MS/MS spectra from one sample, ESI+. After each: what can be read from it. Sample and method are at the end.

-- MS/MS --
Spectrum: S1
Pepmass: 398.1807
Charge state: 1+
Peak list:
> (79.005, 5%)
> (95.086, 6%) "C7H11+"
> (99.044, 7%) "C5H7O2+"
> (109.101, 6%) "C8H13+"
> (111.044, 8%) "C6H7O2+"
> (121.065, 9%) "C8H9O+"
> (137.096, 10%) "C9H13O+"
> (149.023, 36%) "C8H5O3+"
> (165.091, 11%) "C10H13O2+"
> (167.034, 17%) "C8H7O4+"
> (235.097, 100%) "C13H15O4+"
Annotation: C19H28NO8+; most likely C19H24O8 as [M+NH4]+. No structure assigned. Estimated probability 0.86. Elutes at 4.4 min.

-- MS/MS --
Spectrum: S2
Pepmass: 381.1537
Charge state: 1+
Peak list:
> (95.085, 17%) "C7H11+"
> (99.044, 13%) "C5H7O2+"
> (107.085, 15%) "C8H11+"
> (121.101, 14%) "C9H13+"
> (123.081, 16%) "C8H11O+"
> (125.096, 15%) "C8H13O+"
> (127.112, 14%) "C8H15O+"
> (133.101, 13%) "C10H13+"
> (135.080, 16%) "C9H11O+"
> (149.023, 79%) "C8H5O3+"
> (149.096, 13%) "C10H13O+"
> (167.034, 20%) "C8H7O4+"
> (235.097, 100%) "C13H15O4+"
> (363.213, 15%)
Annotation: Ion formula probably C19H25O8+. Estimated probability 0.77. Elutes at 4.4 min.

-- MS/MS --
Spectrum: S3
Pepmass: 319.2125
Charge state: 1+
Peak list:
> (81.070, 31%) "C6H9+"
> (93.070, 38%) "C7H9+"
> (95.085, 44%) "C7H11+"
> (101.060, 81%) "C5H9O2+"
> (105.069, 34%) "C8H9+"
> (107.086, 44%) "C8H11+"
> (109.101, 31%) "C8H13+"
> (111.044, 99%) "C6H7O2+"
> (119.085, 35%) "C9H11+"
> (121.101, 32%) "C9H13+"
> (129.054, 100%) "C6H9O3+"
> (133.101, 32%) "C10H13+"
> (135.080, 33%) "C9H11O+"
> (147.117, 36%) "C11H15+"
Annotation: Ion formula probably C16H31O6+. This scan alone may not settle the call. Estimated probability 0.59. Elutes at 4.5 min.
Chance of each structure for C16H30O6 [M+H]+: 0.11 bis(3-hydroxy-2,2-dimethylpropyl) hexanedioate, CC(C)(CO)COC(=O)CCCCC(=O)OCC(C)(C)CO; 0.03 bis(5-hydroxypentyl) hexanedioate, O=C(CCCCC(=O)OCCCCCO)OCCCCCO; 0.86 other

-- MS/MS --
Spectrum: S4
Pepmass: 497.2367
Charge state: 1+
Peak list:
> (81.070, 22%) "C6H9+"
> (99.080, 39%) "C6H11O+"
> (101.060, 30%) "C5H9O2+"
> (111.044, 63%) "C6H7O2+"
> (129.055, 31%) "C6H9O3+"
> (149.023, 100%) "C8H5O3+"
> (167.034, 47%) "C8H7O4+"
> (227.128, 70%) "C12H19O4+"
> (235.096, 49%) "C13H15O4+"
> (253.107, 70%) "C13H17O5+"
> (265.107, 39%) "C14H17O5+"
> (351.180, 62%) "C19H27O6+"
> (461.216, 18%) "C25H33O8+ loss of 2 H2O"
> (479.227, 55%) "C25H35O9+ loss of H2O"
Annotation: C25H37O10+; most likely C25H36O10 as [M+H]+. No structure assigned. Estimated probability 0.82. Elutes at 4.5 min.
Chance of each structure for C25H36O10 [M+H]+: 0.10 CCC(CO)(COC(=O)CCCCC(=O)O)COC(=O)c1ccc(C(=O)OCC(C)(C)CO)cc1 (in silico); 0.90 other

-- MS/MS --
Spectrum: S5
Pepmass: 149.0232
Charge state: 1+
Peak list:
> (93.033, 4%) "C6H5O+ loss of C2O2"
> (121.028, 53%) "C7H5O2+ loss of CO"
> (139.039, 20%)
> (149.023, 100%) "precursor"
Annotation: The ion is C8H5O3+. This scan alone may not settle the call. Estimated probability 0.98. Elutes at 4.6 min.

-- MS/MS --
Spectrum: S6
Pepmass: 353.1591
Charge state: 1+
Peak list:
> (93.070, 22%) "C7H9+"
> (95.085, 20%) "C7H11+"
> (107.086, 24%) "C8H11+"
> (111.080, 25%) "C7H11O+"
> (121.101, 22%) "C9H13+"
> (123.080, 18%) "C8H11O+"
> (125.096, 21%) "C8H13O+"
> (133.101, 19%) "C10H13+"
> (149.023, 100%) "C8H5O3+"
> (167.106, 20%) "C10H15O2+"
> (173.133, 19%) "C13H17+"
> (195.101, 18%) "C11H15O3+"
> (253.107, 66%) "C13H17O5+"
> (267.087, 26%) "C13H15O6+ loss of C5H10O"
Annotation: Ion formula probably C18H25O7+. Estimated probability 0.82. Elutes at 4.6 min.

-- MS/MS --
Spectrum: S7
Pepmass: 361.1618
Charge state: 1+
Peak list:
> (81.070, 24%) "C6H9+"
> (93.070, 38%) "C7H9+"
> (95.085, 44%) "C7H11+"
> (99.044, 25%) "C5H7O2+"
> (107.085, 52%) "C8H11+"
> (109.064, 24%) "C7H9O+"
> (109.101, 26%) "C8H13+"
> (119.085, 29%) "C9H11+"
> (121.101, 32%) "C9H13+"
> (125.096, 57%) "C8H13O+"
> (133.101, 29%) "C10H13+"
> (147.117, 53%) "C11H15+"
> (149.133, 29%) "C11H17+"
> (361.161, 100%) "precursor"
Annotation: Ion formula probably C18H26NaO6+. Estimated probability 0.63. Elutes at 4.6 min.

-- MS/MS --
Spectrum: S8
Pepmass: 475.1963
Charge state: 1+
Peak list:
> (83.049, 29%) "C5H7O+"
> (95.049, 10%) "C6H7O+"
> (101.059, 8%) "C5H9O2+"
> (105.033, 100%) "C7H5O+"
> (107.085, 8%) "C8H11+"
> (123.043, 8%) "C7H7O2+"
> (149.023, 58%) "C8H5O3+"
> (167.032, 9%)
> (191.107, 26%) "C12H15O2+"
> (223.096, 76%) "C12H15O4+"
> (253.107, 44%) "C13H17O5+"
> (267.086, 24%) "C13H15O6+"
> (353.159, 57%) "C18H25O7+"
> (457.186, 32%) "C25H29O8+ loss of H2O"
Annotation: Ion formula probably C25H31O9+. Estimated probability 0.78. Elutes at 4.6 min.

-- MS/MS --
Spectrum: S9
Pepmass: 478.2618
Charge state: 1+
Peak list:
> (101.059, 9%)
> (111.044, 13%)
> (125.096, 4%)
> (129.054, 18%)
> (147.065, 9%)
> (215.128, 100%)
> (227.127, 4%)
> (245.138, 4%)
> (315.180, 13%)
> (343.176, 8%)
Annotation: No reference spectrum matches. Formula candidates: C20H41NNaO10+ (score 0.13, explains 94%). Fragments with one fitting formula: 147.065 C6H11O4+, 129.054 C6H9O3+, 111.044 C6H7O2+, 101.059 C5H9O2+. Elutes at 4.7 min.

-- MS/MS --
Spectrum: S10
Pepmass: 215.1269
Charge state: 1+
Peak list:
> (83.049, 32%) "C5H7O+"
> (101.060, 87%) "C5H9O2+"
> (111.044, 100%) "C6H7O2+"
> (129.055, 60%) "C6H9O3+ loss of C5H10O"
> (147.065, 22%) "C6H11O4+ loss of C5H8"
> (179.106, 4%) "C11H15O2+ loss of 2 H2O"
> (215.127, 84%) "precursor"
Annotation: C11H19O4+; most likely C11H18O4 as [M+H]+. No structure assigned. Estimated probability 0.87. Elutes at 4.7 min.
Chance of each structure for C11H18O4 [M+H]+: 0.09 3,3-dimethyl-1,5-dioxacycloundecane-6,11-dione, CC1(C)COC(=O)CCCCC(=O)OC1; 0.09 1,7-dioxacyclotridecane-8,13-dione, O=C1CCCCC(=O)OCCCCCO1; 0.82 other

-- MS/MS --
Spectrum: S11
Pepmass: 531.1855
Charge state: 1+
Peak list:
> (79.054, 10%) "C6H7+"
> (99.044, 10%) "C5H7O2+"
> (107.086, 9%) "C8H11+"
> (123.080, 7%) "C8H11O+"
> (125.096, 9%) "C8H13O+"
> (145.049, 8%) "C6H9O4+"
> (149.023, 82%) "C8H5O3+"
> (167.034, 100%) "C8H7O4+"
> (193.013, 9%) "C9H5O5+"
> (217.086, 28%) "C13H13O3+"
> (235.096, 26%) "C13H15O4+"
> (253.107, 97%) "C13H17O5+"
> (321.170, 99%) "C18H25O5+"
> (513.176, 8%) "C27H29O10+ loss of H2O"
Annotation: Ion formula probably C27H31O11+. Estimated probability 0.81. Elutes at 4.8 min.

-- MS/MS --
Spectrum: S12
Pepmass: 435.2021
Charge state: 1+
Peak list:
> (83.049, 7%) "C5H7O+"
> (101.060, 16%) "C5H9O2+"
> (111.044, 17%) "C6H7O2+"
> (129.054, 10%) "C6H9O3+"
> (137.096, 6%) "C9H13O+"
> (149.023, 100%) "C8H5O3+"
> (165.091, 9%) "C10H13O2+"
> (203.070, 63%) "C12H11O3+"
> (215.127, 6%) "C11H19O4+"
> (221.081, 7%) "C12H13O4+"
> (235.096, 45%) "C13H15O4+"
> (289.143, 36%) "C17H21O4+"
> (403.246, 17%)
> (417.263, 5%)
Annotation: Ion formula probably C23H31O8+. This scan alone may not settle the call. Estimated probability 0.63. Elutes at 4.8 min.

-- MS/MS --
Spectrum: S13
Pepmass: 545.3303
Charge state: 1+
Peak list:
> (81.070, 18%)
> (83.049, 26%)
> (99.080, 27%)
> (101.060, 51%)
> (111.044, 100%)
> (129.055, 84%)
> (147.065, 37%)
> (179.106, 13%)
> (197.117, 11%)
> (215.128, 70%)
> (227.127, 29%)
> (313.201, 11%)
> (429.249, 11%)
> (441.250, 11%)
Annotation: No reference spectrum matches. Formula candidates: C28H49O10+ (score 0.12, explains 91%). Fragments with one fitting formula: 147.065 C6H11O4+, 129.055 C6H9O3+, 111.044 C6H7O2+, 101.060 C5H9O2+, 99.080 C6H11O+, 83.049 C5H7O+, 81.070 C6H9+. Elutes at 5.0 min.

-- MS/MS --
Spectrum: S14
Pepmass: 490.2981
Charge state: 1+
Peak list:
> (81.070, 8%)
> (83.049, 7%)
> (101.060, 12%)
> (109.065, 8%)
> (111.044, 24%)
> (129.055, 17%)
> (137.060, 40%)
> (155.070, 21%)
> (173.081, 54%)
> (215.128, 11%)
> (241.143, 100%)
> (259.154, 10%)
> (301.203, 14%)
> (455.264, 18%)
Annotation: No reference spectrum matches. Formula candidates: C28H44NO4S+ (score 0.67, explains 88%); C22H45NNaO9+ (score 0.10, explains 87%). Assuming C28H44NO4S+: assigned ions: 241.143 C13H21O4+, 215.128 C11H19O4+, 173.081 C8H13O4+, 155.070 C8H11O3+, 137.060 C8H9O2+, 129.055 C6H9O3+, 111.044 C6H7O2+, 109.065 C7H9O+, 101.060 C5H9O2+, 83.049 C5H7O+, 81.070 C6H9+. Elutes at 5.0 min.

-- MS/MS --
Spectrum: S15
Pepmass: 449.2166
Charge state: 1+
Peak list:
> (83.049, 6%) "C5H7O+"
> (101.060, 12%) "C5H9O2+"
> (111.044, 24%) "C6H7O2+"
> (129.055, 10%) "C6H9O3+"
> (149.023, 100%) "C8H5O3+"
> (167.034, 19%) "C8H7O4+"
> (179.107, 5%) "C11H15O2+"
> (215.128, 4%) "C11H19O4+"
> (217.086, 31%) "C13H13O3+"
> (235.096, 100%) "C13H15O4+"
> (253.107, 13%) "C13H17O5+"
> (303.159, 9%) "C18H23O4+"
> (321.169, 11%) "C18H25O5+"
> (449.216, 89%) "precursor"
Annotation: Ion formula probably C24H33O8+. Estimated probability 0.83. Elutes at 5.1 min.

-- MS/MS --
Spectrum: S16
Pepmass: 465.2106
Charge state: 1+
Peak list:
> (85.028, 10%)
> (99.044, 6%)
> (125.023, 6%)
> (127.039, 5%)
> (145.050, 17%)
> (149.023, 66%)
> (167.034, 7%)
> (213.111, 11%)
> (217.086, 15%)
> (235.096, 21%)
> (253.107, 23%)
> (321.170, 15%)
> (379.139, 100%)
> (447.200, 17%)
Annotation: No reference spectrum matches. Formula candidates: C24H33O9+ (score 0.80, explains 100%). Assuming C24H33O9+: assigned ions: 447.200 C24H31O8+, 379.139 C19H23O8+, 321.170 C18H25O5+, 253.107 C13H17O5+, 235.096 C13H15O4+, 217.086 C13H13O3+, 213.111 C11H17O4+, 167.034 C8H7O4+, 149.023 C8H5O3+, 145.050 C6H9O4+, 127.039 C6H7O3+, 125.023 C6H5O3+, 99.044 C5H7O2+, 85.028 C4H5O2+. Mass differences fit H2O to 447.200. Elutes at 5.1 min.

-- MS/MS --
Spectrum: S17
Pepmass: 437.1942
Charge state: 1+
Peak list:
> (81.070, 4%) "C6H9+"
> (99.044, 14%) "C5H7O2+"
> (109.101, 3%) "C8H13+"
> (111.044, 3%) "C6H7O2+"
> (149.024, 11%) "C8H5O3+"
> (167.034, 7%) "C8H7O4+"
> (187.132, 5%) "C10H19O3+"
> (188.136, 4%)
> (217.086, 6%) "C13H13O3+"
> (235.097, 3%) "C13H15O4+"
> (253.107, 14%) "C13H17O5+"
> (302.204, 8%)
> (321.170, 21%) "C18H25O5+"
> (437.194, 100%) "precursor"
Annotation: C21H34KO7+; most likely C21H34O7 as [M+K]+. No structure assigned. This scan alone may not settle the call. Estimated probability 0.75. Elutes at 5.2 min.

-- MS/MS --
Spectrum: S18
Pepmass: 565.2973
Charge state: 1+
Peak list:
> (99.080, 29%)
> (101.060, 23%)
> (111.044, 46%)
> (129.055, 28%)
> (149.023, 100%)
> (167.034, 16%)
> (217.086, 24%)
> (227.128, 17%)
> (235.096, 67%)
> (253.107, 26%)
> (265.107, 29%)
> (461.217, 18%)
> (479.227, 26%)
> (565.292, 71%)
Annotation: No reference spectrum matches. Formula candidates: C28H46NaO10+ (score 0.17, explains 100%). Fragments with one fitting formula: 129.055 C6H9O3+, 111.044 C6H7O2+, 101.060 C5H9O2+, 99.080 C6H11O+. Elutes at 5.2 min.

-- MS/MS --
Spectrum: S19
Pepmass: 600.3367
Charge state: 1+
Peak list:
> (99.080, 30%) "C6H11O+"
> (101.060, 31%) "C5H9O2+"
> (111.044, 53%) "C6H7O2+"
> (129.054, 36%) "C6H9O3+"
> (149.023, 65%) "C8H5O3+"
> (167.034, 19%) "C8H7O4+"
> (227.128, 46%) "C12H19O4+"
> (235.096, 66%) "C13H15O4+"
> (253.107, 20%) "C13H17O5+"
> (265.106, 24%) "C14H17O5+"
> (351.180, 65%) "C19H27O6+"
> (461.216, 32%)
> (479.228, 52%)
> (565.300, 100%) "C30H45O10+ loss of H2O + NH3"
Annotation: C30H50NO11+; most likely C30H46O11 as [M+NH4]+. No structure assigned. Estimated probability 0.78. Elutes at 5.2 min.

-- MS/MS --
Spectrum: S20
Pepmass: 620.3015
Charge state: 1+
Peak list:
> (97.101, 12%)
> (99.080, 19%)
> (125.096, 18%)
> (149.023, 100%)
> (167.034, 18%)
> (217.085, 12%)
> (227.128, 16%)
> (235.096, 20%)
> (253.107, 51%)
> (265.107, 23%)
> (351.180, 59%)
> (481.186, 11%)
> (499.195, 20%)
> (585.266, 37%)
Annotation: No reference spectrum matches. No confident formula. Fragments with one fitting formula: 125.096 C8H13O+, 99.080 C6H11O+, 97.101 C7H13+. Elutes at 5.4 min.

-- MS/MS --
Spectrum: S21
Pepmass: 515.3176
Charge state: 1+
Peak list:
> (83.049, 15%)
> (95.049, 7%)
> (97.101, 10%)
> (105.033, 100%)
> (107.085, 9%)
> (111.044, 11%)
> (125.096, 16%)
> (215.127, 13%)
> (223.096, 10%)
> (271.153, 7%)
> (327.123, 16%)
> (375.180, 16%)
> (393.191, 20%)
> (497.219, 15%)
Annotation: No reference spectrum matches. No confident formula. Fragments with one fitting formula: 125.096 C8H13O+, 111.044 C6H7O2+, 107.085 C8H11+, 97.101 C7H13+, 95.049 C6H7O+, 83.049 C5H7O+. Elutes at 5.4 min.

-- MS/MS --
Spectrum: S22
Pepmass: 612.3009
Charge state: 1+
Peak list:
> (83.049, 5%) "C5H7O+"
> (101.060, 10%) "C5H9O2+"
> (111.044, 18%) "C6H7O2+"
> (129.055, 14%) "C6H9O3+"
> (147.065, 7%) "C6H11O4+"
> (149.023, 38%) "C8H5O3+"
> (167.034, 10%) "C8H7O4+"
> (197.117, 4%) "C11H17O3+"
> (215.128, 44%) "C11H19O4+"
> (217.086, 7%) "C13H13O3+"
> (235.096, 100%) "C13H15O4+"
> (253.107, 5%) "C13H17O5+"
> (449.217, 82%) "C24H33O8+"
> (577.264, 15%) "C30H41O11+ loss of H2O + NH3"
Annotation: Ion formula probably C30H46NO12+. Estimated probability 0.67. Elutes at 5.5 min.

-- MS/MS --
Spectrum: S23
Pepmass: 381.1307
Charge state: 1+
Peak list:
> (81.070, 11%) "C6H9+"
> (93.070, 14%) "C7H9+"
> (107.086, 11%) "C8H11+"
> (109.065, 9%) "C7H9O+"
> (109.101, 15%) "C8H13+"
> (123.080, 11%) "C8H11O+"
> (125.096, 13%) "C8H13O+"
> (135.118, 9%)
> (147.116, 10%) "C11H15+"
> (159.117, 11%) "C12H15+"
> (263.161, 14%)
> (265.147, 24%)
> (317.178, 25%)
> (381.130, 100%) "precursor"
Annotation: Ion formula probably C20H22NaO6+. Estimated probability 0.61. Elutes at 5.5 min.

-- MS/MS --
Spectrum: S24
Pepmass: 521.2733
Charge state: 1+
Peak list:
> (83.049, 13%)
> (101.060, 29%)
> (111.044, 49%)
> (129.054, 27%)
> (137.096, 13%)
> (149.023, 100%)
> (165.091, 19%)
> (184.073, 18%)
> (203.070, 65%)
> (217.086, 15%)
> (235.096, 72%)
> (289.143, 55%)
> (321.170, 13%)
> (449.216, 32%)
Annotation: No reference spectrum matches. Formula candidates: C28H41O9+ (score 0.73, explains 100%). Assuming C28H41O9+: fragment formulas: 449.216 C24H33O8+, 321.170 C18H25O5+, 289.143 C17H21O4+, 235.096 C13H15O4+, 217.086 C13H13O3+, 203.070 C12H11O3+, 165.091 C10H13O2+, 149.023 C8H5O3+, 137.096 C9H13O+, 129.054 C6H9O3+, 111.044 C6H7O2+, 101.060 C5H9O2+, 83.049 C5H7O+. Elutes at 5.5 min.

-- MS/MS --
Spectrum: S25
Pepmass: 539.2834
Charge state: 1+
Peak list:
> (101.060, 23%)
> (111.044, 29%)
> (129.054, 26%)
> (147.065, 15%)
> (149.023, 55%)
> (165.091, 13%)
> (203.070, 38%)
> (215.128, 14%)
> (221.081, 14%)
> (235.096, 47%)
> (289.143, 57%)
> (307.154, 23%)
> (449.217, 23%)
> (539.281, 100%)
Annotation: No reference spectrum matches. Formula candidates: C28H43O10+ (score 0.66, explains 100%). Assuming C28H43O10+: assigned ions: 449.217 C24H33O8+, 307.154 C17H23O5+, 289.143 C17H21O4+, 235.096 C13H15O4+, 221.081 C12H13O4+, 215.128 C11H19O4+, 203.070 C12H11O3+, 165.091 C10H13O2+, 149.023 C8H5O3+, 147.065 C6H11O4+, 129.054 C6H9O3+, 111.044 C6H7O2+, 101.060 C5H9O2+. Elutes at 5.5 min.

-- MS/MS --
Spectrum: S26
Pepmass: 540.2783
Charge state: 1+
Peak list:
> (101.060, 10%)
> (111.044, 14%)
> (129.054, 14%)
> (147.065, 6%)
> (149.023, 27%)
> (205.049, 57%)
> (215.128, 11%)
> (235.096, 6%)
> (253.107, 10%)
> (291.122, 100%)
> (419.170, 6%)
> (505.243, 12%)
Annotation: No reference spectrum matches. Formula candidates: C25H43NNaO10+ (score 0.18, explains 91%); C31H42NO5S+ (score 0.16, explains 91%). Fragments with one fitting formula: 147.065 C6H11O4+, 129.054 C6H9O3+, 111.044 C6H7O2+, 101.060 C5H9O2+. Elutes at 5.5 min.

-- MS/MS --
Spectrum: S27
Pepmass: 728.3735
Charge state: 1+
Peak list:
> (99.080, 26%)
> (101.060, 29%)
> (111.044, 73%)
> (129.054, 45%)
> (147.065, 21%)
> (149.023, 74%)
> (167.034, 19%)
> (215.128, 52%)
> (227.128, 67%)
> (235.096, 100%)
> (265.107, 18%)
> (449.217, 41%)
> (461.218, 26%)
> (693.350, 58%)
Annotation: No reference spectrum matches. No confident formula. Fragments with one fitting formula: 147.065 C6H11O4+, 129.054 C6H9O3+, 111.044 C6H7O2+, 101.060 C5H9O2+, 99.080 C6H11O+. Elutes at 5.6 min.

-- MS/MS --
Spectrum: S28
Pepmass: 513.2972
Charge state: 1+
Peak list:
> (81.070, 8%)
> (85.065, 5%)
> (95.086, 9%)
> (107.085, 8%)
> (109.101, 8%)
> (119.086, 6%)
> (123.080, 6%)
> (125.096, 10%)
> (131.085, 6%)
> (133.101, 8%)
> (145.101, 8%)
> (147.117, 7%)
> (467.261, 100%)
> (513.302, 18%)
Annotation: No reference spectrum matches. No confident formula. Fragments with one fitting formula: 147.117 C11H15+, 145.101 C11H13+, 133.101 C10H13+, 131.085 C10H11+, 125.096 C8H13O+, 123.080 C8H11O+, 119.086 C9H11+, 109.101 C8H13+, 107.085 C8H11+, 95.086 C7H11+, 85.065 C5H9O+, 81.070 C6H9+. Elutes at 5.6 min.

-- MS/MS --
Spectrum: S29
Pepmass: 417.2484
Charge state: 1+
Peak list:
> (83.049, 12%) "C5H7O+"
> (101.060, 49%) "C5H9O2+"
> (111.044, 100%) "C6H7O2+"
> (129.055, 82%) "C6H9O3+"
> (147.065, 34%) "C6H11O4+"
> (185.117, 21%) "C10H17O3+"
> (203.128, 5%) "C10H19O4+"
> (215.128, 70%) "C11H19O4+"
> (271.190, 94%) "C15H27O4+"
Annotation: C21H37O8+; most likely C21H36O8 as [M+H]+. No structure assigned. Estimated probability 0.87. Elutes at 5.6 min.

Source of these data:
Organism listed for the study: Homo sapiens
Mass spectrometer: Q Exactive
Study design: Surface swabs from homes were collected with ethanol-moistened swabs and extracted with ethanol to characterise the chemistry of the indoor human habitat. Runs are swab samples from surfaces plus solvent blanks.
Setting: house
Material: surface swab
Extract: ethanol
Study: Homechem LCMS data
